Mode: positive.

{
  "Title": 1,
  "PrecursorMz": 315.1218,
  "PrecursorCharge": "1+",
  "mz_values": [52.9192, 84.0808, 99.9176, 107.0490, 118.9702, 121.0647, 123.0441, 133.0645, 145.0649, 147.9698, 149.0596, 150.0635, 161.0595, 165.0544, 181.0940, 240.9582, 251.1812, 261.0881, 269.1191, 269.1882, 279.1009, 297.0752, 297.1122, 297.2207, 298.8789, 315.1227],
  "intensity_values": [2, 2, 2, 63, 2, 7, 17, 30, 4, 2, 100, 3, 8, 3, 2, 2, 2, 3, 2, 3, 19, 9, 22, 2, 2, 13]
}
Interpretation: Likely formula C18H18O5 ([M+H]+, ion C18H19O5+). Likely class: Furanoid lignans. Estimated probability 0.99. Eluted at 3.6 min.
Candidates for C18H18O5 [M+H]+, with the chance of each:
  4-Hydroxyenterolactone, O=C1OCC(Cc2cccc(O)c2)C1Cc1ccc(O)c(O)c1 0.23
  4'-Hydroxyenterolactone, O=C1OCC(Cc2ccc(O)c(O)c2)C1Cc1cccc(O)c1 0.20
  5-Hydroxyenterolactone, O=C1OCC(Cc2cccc(O)c2)C1Cc1cc(O)cc(O)c1 0.06
  2'-Hydroxyenterolactone, O=C1OCC(Cc2cccc(O)c2O)C1Cc1cccc(O)c1 0.05
  none of these 0.46
Assigned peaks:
  107.0490 C7H7O+
  121.0647 C8H9O+ (C10H10O4 lost)
  123.0441 C7H7O2+ (C11H12O3 lost)
  133.0645 C9H9O+ (C9H10O4 lost)
  145.0649 C10H9O+ (C8H10O4 lost)
  149.0596 C9H9O2+ (C9H10O3 lost)
  161.0595 C10H9O2+ (C8H10O3 lost)
  279.1009 C18H15O3+ (2 H2O lost)
  297.1122 C18H17O4+ (H2O lost)
  315.1227 precursor

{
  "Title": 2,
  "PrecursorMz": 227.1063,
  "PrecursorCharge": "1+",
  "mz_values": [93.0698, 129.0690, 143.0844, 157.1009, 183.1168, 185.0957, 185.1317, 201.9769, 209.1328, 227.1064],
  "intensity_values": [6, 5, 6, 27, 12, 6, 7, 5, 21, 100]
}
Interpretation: Ion formula C15H15O2+; adduct and structure open. A better scan would help confirm this. Estimated probability 0.94. Eluted at 3.6 min.
Candidates, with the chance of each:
  Helenalin, C=C1C(=O)OC2CC(C)C3C=CC(=O)C3(C)C(O)C12 as [M+H-2H2O]+ 0.14
  2-(3-methylbut-1-enyl)naphthalene-1,4-dione, CC(C)C=CC1=CC(=O)c2ccccc2C1=O as [M+H]+ 0.03
  none of these 0.83
Assigned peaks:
  93.0698 C7H9+ (C8H6O2 lost)
  129.0690 C10H9+ (C5H6O2 lost)
  143.0844 C11H11+ (C4H4O2 lost)
  157.1009 C12H13+ (C3H2O2 lost)
  183.1168 C14H15+ (CO2 lost)
  185.0957 C13H13O+ (C2H2O lost)
  227.1064 precursor

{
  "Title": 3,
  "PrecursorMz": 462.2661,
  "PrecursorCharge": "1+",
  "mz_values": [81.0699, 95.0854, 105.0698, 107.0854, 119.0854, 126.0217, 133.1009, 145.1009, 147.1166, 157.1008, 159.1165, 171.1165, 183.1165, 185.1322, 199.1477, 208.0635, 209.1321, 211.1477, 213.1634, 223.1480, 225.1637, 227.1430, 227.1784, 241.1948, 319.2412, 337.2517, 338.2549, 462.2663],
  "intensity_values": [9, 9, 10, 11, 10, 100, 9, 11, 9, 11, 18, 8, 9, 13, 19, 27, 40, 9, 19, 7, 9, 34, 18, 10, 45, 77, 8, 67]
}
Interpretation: Best ion formula, uncertain: C26H40NO4S+. Possibly formed in the source. Estimated probability 0.64. Eluted at 3.6 min.
Assigned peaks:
  81.0699 C6H9+
  95.0854 C7H11+
  105.0698 C8H9+
  107.0854 C8H11+
  119.0854 C9H11+
  126.0217 C2H8NO3S+
  133.1009 C10H13+
  145.1009 C11H13+
  147.1166 C11H15+
  157.1008 C12H13+
  159.1165 C12H15+
  171.1165 C13H15+
  183.1165 C14H15+
  185.1322 C14H17+
  199.1477 C15H19+
  208.0635 C7H14NO4S+
  209.1321 C16H17+
  211.1477 C16H19+
  213.1634 C16H21+
  223.1480 C17H19+
  225.1637 C17H21+
  227.1430 C16H19O+
  227.1784 C17H23+
  241.1948 C18H25+
  319.2412 C24H31+ (C2H9NO4S lost)
  337.2517 C24H33O+ (C2H7NO3S lost)
  462.2663 precursor

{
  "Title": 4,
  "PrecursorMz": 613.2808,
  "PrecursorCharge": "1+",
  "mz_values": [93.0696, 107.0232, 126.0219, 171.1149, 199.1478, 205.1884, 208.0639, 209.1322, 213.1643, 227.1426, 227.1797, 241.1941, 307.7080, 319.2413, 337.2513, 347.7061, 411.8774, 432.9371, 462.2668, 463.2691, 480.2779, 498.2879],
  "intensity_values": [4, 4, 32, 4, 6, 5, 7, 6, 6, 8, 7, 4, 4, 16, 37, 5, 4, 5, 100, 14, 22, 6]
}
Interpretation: Ion formula C26H49N2O10S2+; adduct and structure open. Eluted at 3.6 min.

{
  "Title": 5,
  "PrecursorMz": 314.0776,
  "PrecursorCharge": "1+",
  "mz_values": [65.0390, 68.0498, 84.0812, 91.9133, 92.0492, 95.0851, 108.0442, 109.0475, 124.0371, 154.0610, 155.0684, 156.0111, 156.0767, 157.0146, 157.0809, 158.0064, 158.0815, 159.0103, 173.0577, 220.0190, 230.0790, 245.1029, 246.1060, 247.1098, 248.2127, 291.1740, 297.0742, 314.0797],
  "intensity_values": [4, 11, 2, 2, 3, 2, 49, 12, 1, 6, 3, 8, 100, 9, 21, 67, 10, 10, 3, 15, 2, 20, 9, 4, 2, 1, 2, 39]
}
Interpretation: Fragments with one fitting formula: 156.0767 C6H10N3O2+, 108.0442 C6H6NO+, 68.0498 C4H6N+. Eluted at 3.7 min.

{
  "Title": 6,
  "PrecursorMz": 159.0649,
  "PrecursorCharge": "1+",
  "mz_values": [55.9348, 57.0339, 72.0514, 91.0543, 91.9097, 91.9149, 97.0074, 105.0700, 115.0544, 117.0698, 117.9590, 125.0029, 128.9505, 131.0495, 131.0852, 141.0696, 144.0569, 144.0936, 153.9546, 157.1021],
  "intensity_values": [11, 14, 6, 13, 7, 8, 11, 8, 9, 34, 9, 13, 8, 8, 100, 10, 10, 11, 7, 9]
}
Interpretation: Best ion formula, uncertain: C7H11O4+. A better scan would help confirm this. Eluted at 3.7 min.

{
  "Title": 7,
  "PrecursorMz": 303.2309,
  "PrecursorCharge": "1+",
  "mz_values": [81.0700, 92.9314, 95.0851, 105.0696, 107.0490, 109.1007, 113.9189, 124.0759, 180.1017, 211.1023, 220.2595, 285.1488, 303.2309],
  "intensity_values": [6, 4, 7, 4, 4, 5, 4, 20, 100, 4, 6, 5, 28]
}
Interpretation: Best ion formula, uncertain: C20H31O2+. A better scan would help confirm this. Some main peaks are unassigned, so the spectrum may be mixed. Eluted at 3.7 min.

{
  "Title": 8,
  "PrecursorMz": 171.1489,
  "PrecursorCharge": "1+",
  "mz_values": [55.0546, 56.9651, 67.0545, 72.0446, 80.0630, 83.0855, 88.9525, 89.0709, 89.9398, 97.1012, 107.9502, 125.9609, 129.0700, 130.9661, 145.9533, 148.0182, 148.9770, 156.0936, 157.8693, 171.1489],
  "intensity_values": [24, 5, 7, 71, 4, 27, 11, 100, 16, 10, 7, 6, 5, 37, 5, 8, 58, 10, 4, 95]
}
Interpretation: Tentatively 3-Cyclohexyl-1,1-dimethylurea, CN(C)C(=O)NC1CCCCC1 (C9H18N2O, [M+H]+). Estimated probability 0.58. Eluted at 3.7 min.
Candidates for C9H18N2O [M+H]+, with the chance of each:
  3-Cyclohexyl-1,1-dimethylurea, CN(C)C(=O)NC1CCCCC1 0.58
  none of these 0.42
Assigned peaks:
  55.0546 C4H7+ (C5H12N2O lost)
  67.0545 C5H7+ (C4H12N2O lost)
  72.0446 C3H6NO+ (C6H13N lost)
  83.0855 C6H11+ (C3H8N2O lost)
  89.0709 C3H9N2O+ (C6H10 lost)
  97.1012 C7H13+ (C2H6N2O lost)
  171.1489 precursor

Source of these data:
Organism: Mus musculus
Instrument: Q Exactive
Preparation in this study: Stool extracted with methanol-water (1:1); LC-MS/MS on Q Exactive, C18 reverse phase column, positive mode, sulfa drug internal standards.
Treatment: BBS (control)
Strain: C57BL/6N
Extract: methanol-water (1:1)
Latitude and longitude as deposited: 42.06 N, 87.67 W
Material: stool
Method: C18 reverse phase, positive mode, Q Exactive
Time: pre sleep deprivation
Sleep: ad libitum
Data set: ONR Primary - Stool
